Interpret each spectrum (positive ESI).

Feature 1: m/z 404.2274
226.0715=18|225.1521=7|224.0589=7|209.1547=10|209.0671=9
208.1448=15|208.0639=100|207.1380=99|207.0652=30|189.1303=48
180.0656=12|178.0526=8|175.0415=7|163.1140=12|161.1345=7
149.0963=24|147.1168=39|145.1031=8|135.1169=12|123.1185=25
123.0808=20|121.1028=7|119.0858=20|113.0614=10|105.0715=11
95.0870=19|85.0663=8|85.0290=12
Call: C19H34NO8+; most likely C19H30O8 as [M+NH4]+. No structure assigned. Confidence 0.97. Retention time: 2.0 min.

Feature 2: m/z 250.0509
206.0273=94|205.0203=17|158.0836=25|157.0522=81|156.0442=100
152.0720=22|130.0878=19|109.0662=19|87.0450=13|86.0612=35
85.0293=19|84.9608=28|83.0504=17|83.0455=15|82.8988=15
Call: By mass alone: 87.0450 C4H7O2+, 85.0293 C4H5O2+. Formula: undetermined. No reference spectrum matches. Retention time: 1.8 min.

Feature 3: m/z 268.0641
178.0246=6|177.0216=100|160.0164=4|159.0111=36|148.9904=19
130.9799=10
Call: Ranked ion formulas (unconfirmed): C12H14NO4S+ 0.80. The first would be C12H13NO4S as [M+H]+. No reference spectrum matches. Retention time: 1.7 min.

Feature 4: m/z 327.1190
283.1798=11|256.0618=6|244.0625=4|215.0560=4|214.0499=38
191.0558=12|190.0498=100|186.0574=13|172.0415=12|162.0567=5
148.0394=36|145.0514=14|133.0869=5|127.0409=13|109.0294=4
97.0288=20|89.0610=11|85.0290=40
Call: Tentatively O=C1c2ccccc2C(=O)N1C1OC(CO)C(O)C(O)C1O or a related isomer (C14H15NO7, [M+NH4]+). Likely class: Isoindoles and derivatives. Confidence 0.52. Retention time: 1.4 min.
Chance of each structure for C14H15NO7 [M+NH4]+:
  O=C1c2ccccc2C(=O)N1C1OC(CO)C(O)C(O)C1O 0.39
  O=C1c2ccccc2C(=O)N1CC1OC(O)C(O)C(O)C1O 0.08
  O=C1c2ccccc2C(=O)N1C1C(O)OC(CO)C(O)C1O 0.05
  other 0.48

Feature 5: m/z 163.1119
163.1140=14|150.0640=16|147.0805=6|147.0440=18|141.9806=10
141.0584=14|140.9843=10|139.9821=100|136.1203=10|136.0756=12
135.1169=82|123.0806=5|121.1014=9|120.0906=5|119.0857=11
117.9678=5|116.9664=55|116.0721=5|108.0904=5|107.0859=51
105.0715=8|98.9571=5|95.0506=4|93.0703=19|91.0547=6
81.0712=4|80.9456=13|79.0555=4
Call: Losses from the precursor: CO to 135.1169. Composition C11H15O+; not identified further. Another ion of the same compound would help confirm this. Much of the strong signal is not assigned to this ion. Retention time: 2.2 min.

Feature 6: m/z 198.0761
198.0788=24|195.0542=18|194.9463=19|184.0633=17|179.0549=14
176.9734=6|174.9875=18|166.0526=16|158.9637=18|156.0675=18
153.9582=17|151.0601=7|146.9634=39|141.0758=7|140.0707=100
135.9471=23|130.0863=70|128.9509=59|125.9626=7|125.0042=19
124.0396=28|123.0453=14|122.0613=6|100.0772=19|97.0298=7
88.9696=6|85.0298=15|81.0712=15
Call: Losses from the precursor: C2H5NO2 to 123.0453. Composition C9H12NO4+; not identified further. This scan alone may not settle the call. Much of the strong signal is not assigned to this ion. Retention time: 1.2 min.

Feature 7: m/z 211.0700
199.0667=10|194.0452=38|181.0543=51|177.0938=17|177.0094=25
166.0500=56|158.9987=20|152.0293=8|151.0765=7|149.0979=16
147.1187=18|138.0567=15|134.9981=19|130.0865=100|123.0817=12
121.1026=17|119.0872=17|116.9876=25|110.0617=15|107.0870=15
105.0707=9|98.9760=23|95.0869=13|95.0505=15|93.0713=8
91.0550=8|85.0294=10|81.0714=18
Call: Losses from the precursor: NH3 to 194.0452, CH3NO to 166.0500. By mass alone: 130.0865 C6H12NO2+, 85.0294 C4H5O2+. Formula: undetermined. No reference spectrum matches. Retention time: 1.9 min.

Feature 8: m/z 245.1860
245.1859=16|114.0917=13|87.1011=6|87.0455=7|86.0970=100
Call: Tentatively H-Leu-Ile-OH, CCC(C)C(NC(=O)C(N)CC(C)C)C(=O)O or a related isomer (C12H24N2O3, [M+H]+). Likely class: Carboxylic acids and derivatives. Confidence 0.50. Retention time: 1.9 min.
Chance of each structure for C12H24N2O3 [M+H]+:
  Isoleucylisoleucine, CCC(C)C(N)C(=O)NC(C(=O)O)C(C)CC 0.06
  Leucylleucine, CC(C)CC(N)C(=O)NC(CC(C)C)C(=O)O 0.05
  H-Leu-Ile-OH, CCC(C)C(NC(=O)C(N)CC(C)C)C(=O)O 0.05
  H-Ile-Leu-OH, CCC(C)C(N)C(=O)NC(CC(C)C)C(=O)O 0.04
  other 0.80

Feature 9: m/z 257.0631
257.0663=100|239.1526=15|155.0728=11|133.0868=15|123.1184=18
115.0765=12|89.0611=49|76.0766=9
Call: By mass alone: 133.0868 C6H13O3+, 115.0765 C6H11O2+. Often a marker: 133.0868 (polyethylene glycol unit); isomers are possible. Formula: undetermined. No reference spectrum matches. Retention time: 1.1 min.

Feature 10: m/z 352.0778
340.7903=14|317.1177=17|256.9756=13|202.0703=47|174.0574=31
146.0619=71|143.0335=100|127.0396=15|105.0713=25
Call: By mass alone: 127.0396 C6H7O3+. Ranked ion formulas (unconfirmed): C15H15FN3O4S+ 0.90. The first would be C15H14FN3O4S as [M+H]+. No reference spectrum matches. Retention time: 0.7 min.

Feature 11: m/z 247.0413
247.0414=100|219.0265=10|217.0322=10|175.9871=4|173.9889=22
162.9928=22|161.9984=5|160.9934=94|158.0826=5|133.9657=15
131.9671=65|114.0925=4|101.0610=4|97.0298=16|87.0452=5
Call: Losses from the precursor: CH2O to 217.0322. Ranked ion formulas (unconfirmed): C8H12ClN4OS+ 0.13. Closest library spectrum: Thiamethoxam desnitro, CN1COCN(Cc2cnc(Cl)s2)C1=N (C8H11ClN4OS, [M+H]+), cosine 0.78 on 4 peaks; too weak to name it. Retention time: 1.1 min.

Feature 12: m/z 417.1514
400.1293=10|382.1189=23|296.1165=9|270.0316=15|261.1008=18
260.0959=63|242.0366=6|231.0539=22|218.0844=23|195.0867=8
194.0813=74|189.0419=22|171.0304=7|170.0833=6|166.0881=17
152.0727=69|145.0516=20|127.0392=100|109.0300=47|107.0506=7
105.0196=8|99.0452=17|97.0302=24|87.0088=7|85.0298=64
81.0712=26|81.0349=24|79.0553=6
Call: Tentative composition C17H25N2O10+. Another ion of the same compound would help confirm this. Retention time: 0.6 min.

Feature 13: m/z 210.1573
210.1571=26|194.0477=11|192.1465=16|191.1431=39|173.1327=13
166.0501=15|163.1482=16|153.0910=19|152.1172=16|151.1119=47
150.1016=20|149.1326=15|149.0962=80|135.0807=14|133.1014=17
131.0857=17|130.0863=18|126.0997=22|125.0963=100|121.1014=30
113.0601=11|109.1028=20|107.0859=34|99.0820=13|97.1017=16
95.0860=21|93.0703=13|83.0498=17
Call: Composition C13H21O2+; not identified further. The selected precursor is its M+1 isotope peak. Confidence 0.98. Retention time: 2.2 min.

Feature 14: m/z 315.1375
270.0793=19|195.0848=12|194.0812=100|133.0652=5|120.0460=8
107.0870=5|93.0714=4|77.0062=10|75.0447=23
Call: Losses from the precursor: C2H7N to 270.0793. By mass alone: 75.0447 C3H7O2+. Ranked ion formulas (unconfirmed): C14H23N2O4S+ 0.15. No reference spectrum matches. Retention time: 2.4 min.

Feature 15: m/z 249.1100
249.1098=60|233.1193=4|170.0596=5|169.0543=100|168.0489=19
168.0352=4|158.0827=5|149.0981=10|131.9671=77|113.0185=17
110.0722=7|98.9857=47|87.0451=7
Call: Composition C12H18NaO4+; not identified further. Another ion of the same compound would help confirm this. Much of the strong signal is not assigned to this ion. Retention time: 2.2 min.

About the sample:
Organism or sample type: Zea mays
MS platform: Q-Exactive
Health: healthy
Method: Q-Exactive LC-MS/MS
Study: 3D-Maize I
Tags: Maize, Metabolomics, LC-MS/MS
